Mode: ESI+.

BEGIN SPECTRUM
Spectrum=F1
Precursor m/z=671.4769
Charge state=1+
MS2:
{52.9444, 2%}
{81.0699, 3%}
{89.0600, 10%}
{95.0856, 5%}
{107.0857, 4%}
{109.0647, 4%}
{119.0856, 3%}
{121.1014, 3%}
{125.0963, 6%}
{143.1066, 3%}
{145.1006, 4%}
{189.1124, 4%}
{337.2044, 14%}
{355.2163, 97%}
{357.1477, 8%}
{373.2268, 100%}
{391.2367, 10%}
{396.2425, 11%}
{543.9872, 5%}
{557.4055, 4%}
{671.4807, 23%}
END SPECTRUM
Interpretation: By mass alone: 125.0963 C8H13O+, 95.0856 C7H11+, 89.0600 C4H9O2+. Formula: undetermined. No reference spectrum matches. Retention 5.0 min.

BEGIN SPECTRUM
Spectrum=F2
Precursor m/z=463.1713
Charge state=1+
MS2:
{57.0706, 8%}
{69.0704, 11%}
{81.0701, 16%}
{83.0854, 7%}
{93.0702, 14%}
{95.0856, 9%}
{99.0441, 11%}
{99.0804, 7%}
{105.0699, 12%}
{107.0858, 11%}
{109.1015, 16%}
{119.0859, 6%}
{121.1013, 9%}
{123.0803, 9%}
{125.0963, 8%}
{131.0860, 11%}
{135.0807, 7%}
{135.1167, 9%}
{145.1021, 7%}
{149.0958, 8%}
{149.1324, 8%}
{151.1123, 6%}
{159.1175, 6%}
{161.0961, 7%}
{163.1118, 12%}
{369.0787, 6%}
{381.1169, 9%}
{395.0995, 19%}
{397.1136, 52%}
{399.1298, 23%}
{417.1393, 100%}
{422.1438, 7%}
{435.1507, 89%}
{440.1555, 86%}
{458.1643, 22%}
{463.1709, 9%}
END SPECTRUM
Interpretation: By mass alone: 163.1118 C11H15O+, 131.0860 C10H11+, 109.1015 C8H13+, 105.0699 C8H9+, 99.0441 C5H7O2+, 93.0702 C7H9+, 81.0701 C6H9+, 69.0704 C5H9+. Formula: undetermined. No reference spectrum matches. Retention 5.2 min.

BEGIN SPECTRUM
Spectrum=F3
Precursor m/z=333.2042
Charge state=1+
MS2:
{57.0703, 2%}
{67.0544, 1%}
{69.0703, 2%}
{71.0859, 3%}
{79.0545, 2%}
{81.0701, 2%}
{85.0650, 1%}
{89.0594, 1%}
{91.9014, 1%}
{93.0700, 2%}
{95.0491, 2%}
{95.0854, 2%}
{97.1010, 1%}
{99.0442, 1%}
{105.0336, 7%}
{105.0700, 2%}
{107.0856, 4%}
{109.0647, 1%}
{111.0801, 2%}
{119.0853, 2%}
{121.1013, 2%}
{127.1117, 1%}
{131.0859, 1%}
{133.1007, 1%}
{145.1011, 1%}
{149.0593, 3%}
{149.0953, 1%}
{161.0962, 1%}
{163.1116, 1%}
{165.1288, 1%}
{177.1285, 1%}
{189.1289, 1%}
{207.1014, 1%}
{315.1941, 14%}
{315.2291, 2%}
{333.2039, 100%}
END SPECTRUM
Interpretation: Losses from the precursor: H2O to 315.1941. Fragment formulas: 315.1941 C18H28NaO3+, 149.0593 C9H9O2+, 107.0856 C8H11+, 105.0700 C8H9+, 105.0336 C7H5O+, 71.0859 C5H11+. Best ion formula, uncertain: C18H30NaO4+. Retention 5.0 min.

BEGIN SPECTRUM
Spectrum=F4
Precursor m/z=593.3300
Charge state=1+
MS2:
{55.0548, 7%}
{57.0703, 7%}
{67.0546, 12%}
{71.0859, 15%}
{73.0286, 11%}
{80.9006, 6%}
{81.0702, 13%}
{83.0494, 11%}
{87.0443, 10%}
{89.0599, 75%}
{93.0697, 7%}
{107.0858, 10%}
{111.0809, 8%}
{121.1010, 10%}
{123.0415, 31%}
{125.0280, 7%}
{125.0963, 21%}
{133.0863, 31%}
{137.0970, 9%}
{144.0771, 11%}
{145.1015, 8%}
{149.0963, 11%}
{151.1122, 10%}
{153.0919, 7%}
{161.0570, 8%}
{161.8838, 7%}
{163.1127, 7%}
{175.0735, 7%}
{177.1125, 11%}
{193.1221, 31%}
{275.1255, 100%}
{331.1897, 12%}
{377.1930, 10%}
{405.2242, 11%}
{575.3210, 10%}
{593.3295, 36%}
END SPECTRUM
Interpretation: Likely formula C30H50O10 ([M+Na]+, ion C30H50NaO10+). Another ion of the same compound would help confirm this. Retention 5.1 min.

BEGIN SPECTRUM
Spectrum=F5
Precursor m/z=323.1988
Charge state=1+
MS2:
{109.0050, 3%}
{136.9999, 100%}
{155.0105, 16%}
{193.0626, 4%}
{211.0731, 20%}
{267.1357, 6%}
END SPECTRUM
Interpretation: Fragment formulas: 211.0731 C7H16O5P+, 136.9999 C3H6O4P+. Likely butyl 3-dibutoxyphosphorylpropanoate, CCCCOC(=O)CCP(=O)(OCCCC)OCCCC (C15H31O5P, [M+H]+). Class: Organic phosphonic acids and derivatives. Retention 5.2 min.
Candidates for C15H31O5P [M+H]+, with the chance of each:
  butyl 3-dibutoxyphosphorylpropanoate, CCCCOC(=O)CCP(=O)(OCCCC)OCCCC, p=0.73
  not listed, p=0.27

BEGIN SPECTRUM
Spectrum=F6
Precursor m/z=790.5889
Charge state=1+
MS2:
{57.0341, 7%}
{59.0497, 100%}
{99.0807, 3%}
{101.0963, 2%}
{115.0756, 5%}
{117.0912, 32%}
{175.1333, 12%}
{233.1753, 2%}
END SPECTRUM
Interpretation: Likely CC(O)COC(C)COC(C)COC(C)COC(C)COC(C)COC(C)COC(C)COC(C)COC(C)COC(C)COC(C)COC(C)CO (C39H80O14, [M+NH4]+). Class: Organooxygen compounds. Retention 5.2 min.
Candidates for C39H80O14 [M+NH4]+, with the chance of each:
  CC(O)COC(C)COC(C)COC(C)COC(C)COC(C)COC(C)COC(C)COC(C)COC(C)COC(C)COC(C)COC(C)CO, p=0.77
  not listed, p=0.23

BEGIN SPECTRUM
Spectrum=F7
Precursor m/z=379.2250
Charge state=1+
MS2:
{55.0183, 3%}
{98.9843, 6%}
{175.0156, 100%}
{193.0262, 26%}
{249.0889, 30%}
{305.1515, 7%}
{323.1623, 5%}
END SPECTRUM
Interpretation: Ranked ion formulas (unconfirmed): C18H36O6P+ (100% of fragment height). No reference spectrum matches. Retention 5.1 min.

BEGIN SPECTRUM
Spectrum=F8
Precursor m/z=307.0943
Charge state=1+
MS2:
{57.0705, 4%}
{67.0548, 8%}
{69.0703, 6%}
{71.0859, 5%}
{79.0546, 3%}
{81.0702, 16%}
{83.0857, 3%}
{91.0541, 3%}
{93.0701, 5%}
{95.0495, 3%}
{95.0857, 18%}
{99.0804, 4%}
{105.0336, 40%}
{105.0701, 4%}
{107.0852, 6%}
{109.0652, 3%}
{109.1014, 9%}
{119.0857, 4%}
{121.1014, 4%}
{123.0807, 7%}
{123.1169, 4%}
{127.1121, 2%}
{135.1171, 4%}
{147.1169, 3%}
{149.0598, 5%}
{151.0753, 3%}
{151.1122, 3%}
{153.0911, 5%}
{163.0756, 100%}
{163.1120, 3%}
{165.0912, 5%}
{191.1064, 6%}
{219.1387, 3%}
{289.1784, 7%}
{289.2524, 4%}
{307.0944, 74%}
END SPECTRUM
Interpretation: Fragments: 163.0756 C10H11O2+, 123.0807 C8H11O+, 105.0336 C7H5O+, 95.0857 C7H11+, 81.0702 C6H9+, 67.0548 C5H7+. Likely formula C17H16O4 ([M+Na]+, ion C17H16NaO4+). Retention 5.2 min.
Candidates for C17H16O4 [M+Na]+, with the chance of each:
  CC(COC(=O)c1ccccc1)OC(=O)c1ccccc1, p=0.47
  3-benzoyloxypropyl benzoate, O=C(OCCCOC(=O)c1ccccc1)c1ccccc1, p=0.14
  not listed, p=0.39

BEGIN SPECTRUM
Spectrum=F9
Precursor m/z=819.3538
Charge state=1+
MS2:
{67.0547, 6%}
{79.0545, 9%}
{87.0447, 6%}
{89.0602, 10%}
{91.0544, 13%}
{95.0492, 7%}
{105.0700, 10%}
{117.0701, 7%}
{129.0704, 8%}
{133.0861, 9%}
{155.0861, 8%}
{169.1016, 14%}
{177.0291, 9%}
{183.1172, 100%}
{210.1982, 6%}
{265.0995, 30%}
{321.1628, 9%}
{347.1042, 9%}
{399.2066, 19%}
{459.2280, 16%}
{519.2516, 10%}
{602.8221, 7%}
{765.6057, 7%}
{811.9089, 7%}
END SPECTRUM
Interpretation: By mass alone: 169.1016 C13H13+, 155.0861 C12H11+, 133.0861 C6H13O3+, 129.0704 C10H9+, 105.0700 C8H9+, 91.0544 C7H7+, 89.0602 C4H9O2+, 79.0545 C6H7+. Formula: undetermined. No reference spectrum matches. Retention 5.1 min.

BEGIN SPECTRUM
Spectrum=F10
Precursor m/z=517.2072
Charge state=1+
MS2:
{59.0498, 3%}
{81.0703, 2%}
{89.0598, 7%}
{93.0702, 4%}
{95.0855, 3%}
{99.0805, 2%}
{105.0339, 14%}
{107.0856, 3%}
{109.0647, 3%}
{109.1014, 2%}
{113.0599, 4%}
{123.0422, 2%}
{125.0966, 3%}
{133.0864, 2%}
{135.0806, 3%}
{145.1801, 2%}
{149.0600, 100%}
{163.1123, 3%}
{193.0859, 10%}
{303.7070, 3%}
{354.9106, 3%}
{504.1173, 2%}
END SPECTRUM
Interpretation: Peaks explained: 193.0859 C11H13O3+, 149.0600 C9H9O2+, 105.0339 C7H5O+, 89.0598 C4H9O2+. Best ion formula, uncertain: C27H33O10+. Retention 5.2 min.
Candidates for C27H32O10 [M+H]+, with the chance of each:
  O=C(CCCC(=O)OCCOCCOC(=O)c1ccccc1)OCCOCCOC(=O)c1ccccc1 (in silico), p=0.15
  CC(C)(C(=O)OCCOCCOC(=O)c1ccccc1)C(=O)OCCOCCOC(=O)c1ccccc1 (in silico), p=0.03
  not listed, p=0.82

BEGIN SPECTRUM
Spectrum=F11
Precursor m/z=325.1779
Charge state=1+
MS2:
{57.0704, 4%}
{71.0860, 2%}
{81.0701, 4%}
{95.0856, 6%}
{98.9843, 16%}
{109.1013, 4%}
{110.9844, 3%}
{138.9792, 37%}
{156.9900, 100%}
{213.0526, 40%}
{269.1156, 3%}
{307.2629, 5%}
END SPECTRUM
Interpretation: Assigned ions: 213.0526 C6H14O6P+, 156.9900 C2H6O6P+, 138.9792 C2H4O5P+, 98.9843 H4O4P+, 95.0856 C7H11+, 57.0704 C4H9+. Likely formula C14H29O6P ([M+H]+, ion C14H30O6P+). Retention 5.2 min.

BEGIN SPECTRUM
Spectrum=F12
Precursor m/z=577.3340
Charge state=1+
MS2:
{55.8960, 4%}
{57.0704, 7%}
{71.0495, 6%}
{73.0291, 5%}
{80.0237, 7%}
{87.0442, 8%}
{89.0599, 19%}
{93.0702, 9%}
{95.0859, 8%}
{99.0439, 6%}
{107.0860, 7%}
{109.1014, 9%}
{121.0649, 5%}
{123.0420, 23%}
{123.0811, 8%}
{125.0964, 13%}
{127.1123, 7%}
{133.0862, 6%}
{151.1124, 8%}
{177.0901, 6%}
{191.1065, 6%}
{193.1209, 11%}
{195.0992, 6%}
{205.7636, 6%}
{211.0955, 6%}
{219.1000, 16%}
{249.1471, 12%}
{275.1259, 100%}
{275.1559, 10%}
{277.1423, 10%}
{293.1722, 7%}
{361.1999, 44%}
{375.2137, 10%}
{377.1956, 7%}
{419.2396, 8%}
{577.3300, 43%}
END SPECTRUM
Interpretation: Best ion formula, uncertain: C28H45N6O7+. The call may need more than this one scan. Retention 5.2 min.
Candidates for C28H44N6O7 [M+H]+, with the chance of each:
  CC(N)C(=O)N1CCCC1C(=O)N1CCCC1C(=O)NC(C(=O)N1CCCC1C(=O)N1CCCC1C(=O)O)C(C)C (in silico), p=0.12
  not listed, p=0.88

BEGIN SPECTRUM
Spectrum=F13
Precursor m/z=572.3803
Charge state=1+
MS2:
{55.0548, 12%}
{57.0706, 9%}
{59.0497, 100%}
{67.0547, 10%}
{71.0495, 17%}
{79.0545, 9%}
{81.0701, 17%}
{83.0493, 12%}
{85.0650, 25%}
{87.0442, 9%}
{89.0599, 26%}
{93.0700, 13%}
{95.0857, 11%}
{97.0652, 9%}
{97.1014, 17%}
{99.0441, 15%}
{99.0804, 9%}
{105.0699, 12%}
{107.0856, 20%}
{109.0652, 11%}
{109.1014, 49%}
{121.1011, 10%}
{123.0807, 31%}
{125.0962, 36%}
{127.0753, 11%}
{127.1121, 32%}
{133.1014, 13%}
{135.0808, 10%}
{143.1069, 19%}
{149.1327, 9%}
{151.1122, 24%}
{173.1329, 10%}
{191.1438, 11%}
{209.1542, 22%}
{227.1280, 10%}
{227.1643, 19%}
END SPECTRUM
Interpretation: Best ion formula, uncertain: C30H54NO9+. The call may need more than this one scan. Retention 5.1 min.

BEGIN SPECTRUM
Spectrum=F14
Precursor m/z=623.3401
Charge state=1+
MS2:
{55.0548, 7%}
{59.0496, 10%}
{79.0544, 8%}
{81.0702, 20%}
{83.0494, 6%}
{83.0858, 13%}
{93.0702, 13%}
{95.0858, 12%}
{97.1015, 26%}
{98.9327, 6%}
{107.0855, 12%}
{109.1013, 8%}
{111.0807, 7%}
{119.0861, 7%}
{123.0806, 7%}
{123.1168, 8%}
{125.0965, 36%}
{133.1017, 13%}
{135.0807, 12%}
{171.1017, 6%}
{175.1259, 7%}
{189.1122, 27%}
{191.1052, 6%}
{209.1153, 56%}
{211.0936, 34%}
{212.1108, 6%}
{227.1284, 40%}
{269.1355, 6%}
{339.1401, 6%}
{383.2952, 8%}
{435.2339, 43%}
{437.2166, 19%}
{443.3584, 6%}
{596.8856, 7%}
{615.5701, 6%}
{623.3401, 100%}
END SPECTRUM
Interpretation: Fragments: 227.1284 C12H19O4+, 209.1153 C10H18NaO3+. Likely formula C31H52O11 ([M+Na]+, ion C31H52NaO11+). Retention 5.0 min.

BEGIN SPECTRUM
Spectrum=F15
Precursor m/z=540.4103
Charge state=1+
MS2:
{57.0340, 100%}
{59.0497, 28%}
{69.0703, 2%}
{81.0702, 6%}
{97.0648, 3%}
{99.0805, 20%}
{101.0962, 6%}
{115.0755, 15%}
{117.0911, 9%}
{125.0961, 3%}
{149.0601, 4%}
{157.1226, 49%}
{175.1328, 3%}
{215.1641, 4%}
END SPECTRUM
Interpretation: Likely formula C27H54O9 ([M+NH4]+, ion C27H58NO9+). Class: Organooxygen compounds. This scan alone may not settle the call. Retention 5.0 min.
Candidates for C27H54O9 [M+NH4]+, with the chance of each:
  C=CCOCC(C)OCC(C)OCC(C)OCC(C)OCC(C)OCC(C)OCC(C)OCC(C)O (in silico), p=0.16
  not listed, p=0.84

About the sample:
Organism: Homo sapiens
Mass spectrometer: Q Exactive
Study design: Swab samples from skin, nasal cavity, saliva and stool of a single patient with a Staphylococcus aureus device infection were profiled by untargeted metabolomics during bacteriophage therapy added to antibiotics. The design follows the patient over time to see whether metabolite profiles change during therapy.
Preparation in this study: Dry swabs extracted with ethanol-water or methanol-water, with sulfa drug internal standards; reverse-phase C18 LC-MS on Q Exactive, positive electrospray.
Sample metadata: treatment: bacteriophage therapy with antibiotics; extract: methanol-water (4:1); method: C18 reverse phase, positive ESI, Q Exactive; clinical group: Staphylococcus aureus device infection; material: saliva swab; time: day 32
Title: Bacteriophage
MassIVE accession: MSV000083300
